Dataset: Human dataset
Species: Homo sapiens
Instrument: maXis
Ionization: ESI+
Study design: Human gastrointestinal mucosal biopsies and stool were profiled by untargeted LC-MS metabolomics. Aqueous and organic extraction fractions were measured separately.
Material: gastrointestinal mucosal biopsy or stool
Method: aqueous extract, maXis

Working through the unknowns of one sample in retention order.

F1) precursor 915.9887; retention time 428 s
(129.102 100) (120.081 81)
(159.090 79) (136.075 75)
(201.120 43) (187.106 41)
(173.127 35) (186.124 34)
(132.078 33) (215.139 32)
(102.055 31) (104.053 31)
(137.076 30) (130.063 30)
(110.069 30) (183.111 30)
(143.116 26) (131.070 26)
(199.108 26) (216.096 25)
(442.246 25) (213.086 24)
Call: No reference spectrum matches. No confident formula. Low-mass fragments fit 120.081 C8H10N+, 102.055 C4H8NO2+.

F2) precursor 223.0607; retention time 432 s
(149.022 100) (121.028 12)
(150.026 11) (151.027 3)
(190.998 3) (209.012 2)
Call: Reads as metal adduct ion.

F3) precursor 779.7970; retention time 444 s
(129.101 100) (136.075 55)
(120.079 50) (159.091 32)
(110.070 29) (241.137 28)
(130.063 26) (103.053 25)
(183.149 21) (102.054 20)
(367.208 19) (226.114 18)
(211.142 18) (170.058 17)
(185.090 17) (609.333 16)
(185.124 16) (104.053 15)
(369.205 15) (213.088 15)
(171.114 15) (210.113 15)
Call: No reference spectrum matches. No confident formula. Low-mass fragments fit 102.054 C4H8NO2+.

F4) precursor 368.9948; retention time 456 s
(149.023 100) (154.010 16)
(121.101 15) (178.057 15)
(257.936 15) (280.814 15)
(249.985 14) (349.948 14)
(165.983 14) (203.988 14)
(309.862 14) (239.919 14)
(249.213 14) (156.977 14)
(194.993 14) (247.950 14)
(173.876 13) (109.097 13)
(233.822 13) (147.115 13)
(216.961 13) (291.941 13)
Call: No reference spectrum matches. No confident formula. Low-mass fragments fit 121.101 C9H13+.

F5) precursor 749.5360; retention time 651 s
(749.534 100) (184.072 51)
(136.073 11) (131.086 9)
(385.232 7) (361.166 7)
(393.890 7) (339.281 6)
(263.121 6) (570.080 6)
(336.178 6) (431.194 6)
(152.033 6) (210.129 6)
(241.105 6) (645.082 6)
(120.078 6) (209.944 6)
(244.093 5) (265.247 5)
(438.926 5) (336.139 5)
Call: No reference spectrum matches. No confident formula. Low-mass fragments fit 131.086 C10H11+.

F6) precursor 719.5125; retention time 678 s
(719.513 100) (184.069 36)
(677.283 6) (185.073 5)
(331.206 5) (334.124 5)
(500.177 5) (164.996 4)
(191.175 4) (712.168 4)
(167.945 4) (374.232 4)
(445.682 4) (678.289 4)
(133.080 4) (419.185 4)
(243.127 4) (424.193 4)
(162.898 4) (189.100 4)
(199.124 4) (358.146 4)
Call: Tentative composition C41H72N2O6P+.

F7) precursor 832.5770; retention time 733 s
(184.072 100) (146.980 92)
(832.576 82) [C46H84NNaO8P+ precursor] (649.516 74)
(650.521 63) (773.503 44) [C43H75NaO8P+ (loss of C3H9N)]
(575.498 21) (627.533 17)
(628.536 17) (282.281 17)
(651.518 15) (773.595 14)
(774.518 13) (244.167 12)
(466.229 12) [C22H38NNaO6P+] (426.944 12)
(207.999 11) (339.320 11)
(283.017 11) (186.074 10)
(451.196 10) (95.084 10)
Call: Tentative composition C46H84NNaO8P+.

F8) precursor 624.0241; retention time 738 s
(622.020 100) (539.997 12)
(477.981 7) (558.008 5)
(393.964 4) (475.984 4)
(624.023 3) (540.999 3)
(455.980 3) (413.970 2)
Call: Reads as inorganic or metal-containing ion. A better scan would help confirm this.

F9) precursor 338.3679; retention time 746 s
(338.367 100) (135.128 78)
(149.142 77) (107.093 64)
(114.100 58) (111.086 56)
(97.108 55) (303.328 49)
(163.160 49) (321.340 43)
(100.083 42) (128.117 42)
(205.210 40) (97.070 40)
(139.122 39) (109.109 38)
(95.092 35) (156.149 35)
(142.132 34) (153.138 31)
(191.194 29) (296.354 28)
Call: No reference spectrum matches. No confident formula. Precursor loses NH3 to 321.340. Low-mass fragments fit 128.117 C6H14N3+.

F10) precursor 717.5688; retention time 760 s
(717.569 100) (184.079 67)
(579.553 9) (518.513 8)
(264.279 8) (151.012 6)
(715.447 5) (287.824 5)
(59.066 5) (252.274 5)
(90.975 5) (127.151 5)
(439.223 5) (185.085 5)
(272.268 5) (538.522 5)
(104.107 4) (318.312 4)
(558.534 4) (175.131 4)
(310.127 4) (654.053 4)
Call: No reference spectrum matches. No confident formula. Low-mass fragments fit 104.107 C5H14NO+.

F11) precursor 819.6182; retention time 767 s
(819.619 100) [C44H88N2O9P+ precursor] (184.073 100) [C5H15NO4P+]
(633.583 18) (185.074 17)
(634.604 11) (183.996 10)
(635.597 10) (204.083 9)
(631.563 9) (572.136 9)
(738.554 9) (328.654 8)
(630.554 8) [C37H77NO4P+] (352.292 7)
(640.654 7) (98.983 7) [H4O4P+]
(198.975 7) [C2H4N2O7P+] (135.118 7)
(428.333 6) (148.162 6)
(400.075 6) (535.320 6)
Call: A weak lead: PC 36:2;O, C44H84NO9P, [M+NH4]+.

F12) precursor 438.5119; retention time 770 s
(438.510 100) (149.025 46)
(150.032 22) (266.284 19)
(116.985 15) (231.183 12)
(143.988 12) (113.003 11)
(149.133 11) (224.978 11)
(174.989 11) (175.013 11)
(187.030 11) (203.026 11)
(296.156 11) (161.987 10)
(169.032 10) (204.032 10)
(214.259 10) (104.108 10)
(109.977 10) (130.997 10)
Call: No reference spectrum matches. No confident formula. Low-mass fragments fit 149.133 C11H17+, 104.108 C5H14NO+.

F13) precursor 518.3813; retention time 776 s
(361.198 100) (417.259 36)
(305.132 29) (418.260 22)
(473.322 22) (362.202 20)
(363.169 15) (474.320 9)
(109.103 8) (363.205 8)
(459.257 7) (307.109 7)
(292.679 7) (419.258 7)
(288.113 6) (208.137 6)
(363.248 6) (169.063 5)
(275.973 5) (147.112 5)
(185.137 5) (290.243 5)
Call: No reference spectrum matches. Candidate ion formulas, none certain: C31H52NO5+ (score 0.31, explains 46%). Precursor loses C2H7N to 473.322.
